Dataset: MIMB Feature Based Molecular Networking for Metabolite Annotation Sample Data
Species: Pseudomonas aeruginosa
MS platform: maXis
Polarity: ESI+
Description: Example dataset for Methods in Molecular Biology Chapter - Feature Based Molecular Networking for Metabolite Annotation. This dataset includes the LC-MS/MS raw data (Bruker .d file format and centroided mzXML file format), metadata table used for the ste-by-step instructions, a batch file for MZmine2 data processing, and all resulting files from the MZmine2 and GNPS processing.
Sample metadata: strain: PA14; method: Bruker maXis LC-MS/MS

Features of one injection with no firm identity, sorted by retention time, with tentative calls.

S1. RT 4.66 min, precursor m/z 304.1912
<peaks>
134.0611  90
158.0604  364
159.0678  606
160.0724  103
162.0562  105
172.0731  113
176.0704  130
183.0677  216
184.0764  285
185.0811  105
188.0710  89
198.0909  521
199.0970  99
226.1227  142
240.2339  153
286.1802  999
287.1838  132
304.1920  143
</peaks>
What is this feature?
Composition C18H26NO3+; not identified further. Likely class: Quinolines and derivatives. A better scan would help confirm this.
Peak formulas, by exact mass: 158.0604: C10H8NO+ (loss of C8H18O2); 159.0678: C10H9NO+•; 176.0704: C10H10NO2+ (loss of C8H16O); 188.0710: C11H10NO2+ (loss of C7H16O); 226.1227: C15H16NO+ (loss of C3H10O2); 286.1802: C18H24NO2+ (loss of H2O); 304.1920: precursor

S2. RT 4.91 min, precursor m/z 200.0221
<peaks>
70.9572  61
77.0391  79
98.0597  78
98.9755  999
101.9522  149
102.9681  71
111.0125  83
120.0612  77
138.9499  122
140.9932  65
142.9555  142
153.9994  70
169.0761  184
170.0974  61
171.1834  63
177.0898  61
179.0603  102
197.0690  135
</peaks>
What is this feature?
No confident match or formula.

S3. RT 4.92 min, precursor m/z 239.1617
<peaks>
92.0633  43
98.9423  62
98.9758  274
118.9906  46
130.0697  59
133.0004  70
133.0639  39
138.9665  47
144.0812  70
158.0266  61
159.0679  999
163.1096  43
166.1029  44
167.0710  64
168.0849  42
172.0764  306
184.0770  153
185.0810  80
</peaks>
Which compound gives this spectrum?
Not annotated.
